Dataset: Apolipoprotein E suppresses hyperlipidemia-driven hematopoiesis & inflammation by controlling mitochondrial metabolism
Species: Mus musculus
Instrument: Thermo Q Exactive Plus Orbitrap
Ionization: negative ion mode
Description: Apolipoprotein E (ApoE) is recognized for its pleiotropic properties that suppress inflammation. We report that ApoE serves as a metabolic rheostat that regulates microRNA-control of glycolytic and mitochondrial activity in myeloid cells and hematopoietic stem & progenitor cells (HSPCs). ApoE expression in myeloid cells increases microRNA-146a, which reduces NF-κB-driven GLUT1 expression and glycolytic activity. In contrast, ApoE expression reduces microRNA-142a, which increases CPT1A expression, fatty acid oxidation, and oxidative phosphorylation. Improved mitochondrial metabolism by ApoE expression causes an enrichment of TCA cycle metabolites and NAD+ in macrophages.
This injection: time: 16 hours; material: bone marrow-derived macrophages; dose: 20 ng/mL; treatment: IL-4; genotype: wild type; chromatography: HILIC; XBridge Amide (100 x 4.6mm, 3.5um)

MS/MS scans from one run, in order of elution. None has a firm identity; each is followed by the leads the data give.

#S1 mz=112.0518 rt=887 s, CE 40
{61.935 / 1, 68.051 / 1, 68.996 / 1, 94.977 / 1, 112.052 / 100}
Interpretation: Likely formula C4H7N3O ([M-H]-, ion C4H6N3O-).

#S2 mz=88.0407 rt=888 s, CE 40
{59.014 / 2 "C2H3O2- loss of CH3N", 62.982 / 1, 70.007 / 1, 88.041 / 100 "precursor"}
Interpretation: Ion formula probably C3H6NO2-.

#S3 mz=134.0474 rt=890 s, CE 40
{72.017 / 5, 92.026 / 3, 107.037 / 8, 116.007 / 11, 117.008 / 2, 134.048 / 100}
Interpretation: The ion is C5H4N5-.

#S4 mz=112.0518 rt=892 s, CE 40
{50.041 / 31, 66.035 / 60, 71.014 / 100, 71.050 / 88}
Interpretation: The ion is C4H6N3O-. A better scan would help confirm this.

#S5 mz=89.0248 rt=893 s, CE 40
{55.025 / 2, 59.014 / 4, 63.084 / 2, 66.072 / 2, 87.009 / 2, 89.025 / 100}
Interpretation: Likely formula C3H6O3 ([M-H]-, ion C3H5O3-).

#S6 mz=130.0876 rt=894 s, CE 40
{78.934 / 1, 88.041 / 3 "C3H6NO2- loss of C3H6", 130.088 / 100 "precursor"}
Interpretation: The ion is C6H12NO2-. A better scan would help confirm this.

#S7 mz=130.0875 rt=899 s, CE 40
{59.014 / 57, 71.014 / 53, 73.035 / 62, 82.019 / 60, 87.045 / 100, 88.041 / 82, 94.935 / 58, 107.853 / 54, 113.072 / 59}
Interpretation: The ion is C6H12NO2-. Some main peaks are unassigned, so the spectrum may be mixed.

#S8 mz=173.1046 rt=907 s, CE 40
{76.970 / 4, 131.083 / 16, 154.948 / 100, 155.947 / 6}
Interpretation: Ion formula probably C6H13N4O2-. A better scan would help confirm this. Some main peaks are unassigned, so the spectrum may be mixed. The spectrum may be mixed.

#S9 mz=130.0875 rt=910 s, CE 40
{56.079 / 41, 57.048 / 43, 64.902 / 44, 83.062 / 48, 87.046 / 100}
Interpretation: The ion is C6H12NO2-. Some main peaks are unassigned, so the spectrum may be mixed.

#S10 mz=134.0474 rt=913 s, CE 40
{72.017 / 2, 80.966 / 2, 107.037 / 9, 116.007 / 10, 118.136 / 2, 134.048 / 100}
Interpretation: The ion is C5H4N5-.

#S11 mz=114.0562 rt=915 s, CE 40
{66.034 / 2 "C4H4N- loss of CH4O2", 71.014 / 3 "C3H3O2- loss of C2H5N", 71.050 / 4 "C4H7O- loss of HNCO", 83.903 / 1, 90.058 / 2, 114.056 / 100 "precursor"}
Interpretation: Likely formula C5H9NO2 ([M-H]-, ion C5H8NO2-).
Chance of each structure for C5H9NO2 [M-H]-: 2-hydroxy-3-methylbut-3-enamide, C=C(C)C(O)C(N)=O, p=0.24; not listed, p=0.76

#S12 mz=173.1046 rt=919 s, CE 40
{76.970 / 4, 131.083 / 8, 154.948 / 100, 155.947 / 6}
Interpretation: Likely formula C6H14N4O2 ([M-H]-, ion C6H13N4O2-). Some main peaks are unassigned, so the spectrum may be mixed. The spectrum may be mixed.

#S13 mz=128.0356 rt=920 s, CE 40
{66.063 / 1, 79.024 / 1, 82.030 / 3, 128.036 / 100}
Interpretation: The ion is C5H6NO3-.

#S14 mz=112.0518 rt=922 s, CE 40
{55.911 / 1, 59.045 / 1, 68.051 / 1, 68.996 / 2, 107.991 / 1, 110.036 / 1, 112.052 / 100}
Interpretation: The ion is C4H6N3O-. A better scan would help confirm this.

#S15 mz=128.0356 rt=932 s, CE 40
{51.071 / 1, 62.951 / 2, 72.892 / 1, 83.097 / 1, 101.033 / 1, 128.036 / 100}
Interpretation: Ion formula probably C5H6NO3-.

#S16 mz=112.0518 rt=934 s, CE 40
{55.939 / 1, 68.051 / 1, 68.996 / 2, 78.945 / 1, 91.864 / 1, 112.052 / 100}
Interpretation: Likely formula C4H7N3O ([M-H]-, ion C4H6N3O-).

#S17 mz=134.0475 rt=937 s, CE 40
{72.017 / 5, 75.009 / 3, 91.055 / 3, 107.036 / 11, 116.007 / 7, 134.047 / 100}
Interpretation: The ion is C5H4N5-.

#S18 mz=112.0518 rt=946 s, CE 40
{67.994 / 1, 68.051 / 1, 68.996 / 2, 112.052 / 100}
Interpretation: Likely formula C4H7N3O ([M-H]-, ion C4H6N3O-).

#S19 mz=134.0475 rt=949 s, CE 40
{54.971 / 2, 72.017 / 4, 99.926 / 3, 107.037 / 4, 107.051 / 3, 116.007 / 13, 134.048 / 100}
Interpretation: The ion is C5H4N5-.

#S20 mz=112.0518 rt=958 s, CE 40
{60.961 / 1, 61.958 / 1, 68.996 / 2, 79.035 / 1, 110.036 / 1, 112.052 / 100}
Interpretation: Ion formula probably C4H6N3O-.

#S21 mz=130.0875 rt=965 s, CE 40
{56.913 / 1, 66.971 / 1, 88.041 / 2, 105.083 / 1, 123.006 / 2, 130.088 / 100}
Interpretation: The ion is C6H12NO2-.

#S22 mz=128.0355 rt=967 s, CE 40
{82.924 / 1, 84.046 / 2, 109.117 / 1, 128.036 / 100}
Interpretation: The ion is C5H6NO3-.

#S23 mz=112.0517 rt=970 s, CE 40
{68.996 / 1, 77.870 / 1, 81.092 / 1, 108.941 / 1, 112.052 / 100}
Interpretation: The ion is C4H6N3O-.

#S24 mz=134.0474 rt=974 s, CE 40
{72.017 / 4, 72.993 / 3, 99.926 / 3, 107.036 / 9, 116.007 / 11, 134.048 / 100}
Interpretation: The ion is C5H4N5-. A better scan would help confirm this.

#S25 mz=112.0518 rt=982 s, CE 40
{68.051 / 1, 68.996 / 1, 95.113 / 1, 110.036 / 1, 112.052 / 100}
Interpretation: Likely formula C4H7N3O ([M-H]-, ion C4H6N3O-).

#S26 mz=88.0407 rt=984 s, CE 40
{51.082 / 1, 59.014 / 2 "C2H3O2- loss of CH3N", 64.909 / 1, 88.041 / 100 "precursor"}
Interpretation: Likely formula C3H7NO2 ([M-H]-, ion C3H6NO2-).
Chance of each structure for C3H7NO2 [M-H]-: beta-Alanine, NCCC(=O)O, p=0.12; not listed, p=0.88

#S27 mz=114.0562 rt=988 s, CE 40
{71.014 / 4 "C3H3O2- loss of C2H5N", 71.050 / 5 "C4H7O- loss of HNCO", 82.093 / 2, 101.016 / 2, 114.056 / 100 "precursor"}
Interpretation: Likely formula C5H9NO2 ([M-H]-, ion C5H8NO2-).

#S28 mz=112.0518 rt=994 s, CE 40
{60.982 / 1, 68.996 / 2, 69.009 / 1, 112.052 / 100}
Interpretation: Likely formula C4H7N3O ([M-H]-, ion C4H6N3O-).

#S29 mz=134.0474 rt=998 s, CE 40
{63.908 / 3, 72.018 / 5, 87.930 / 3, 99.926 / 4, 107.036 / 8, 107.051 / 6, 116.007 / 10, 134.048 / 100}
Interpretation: The ion is C5H4N5-.
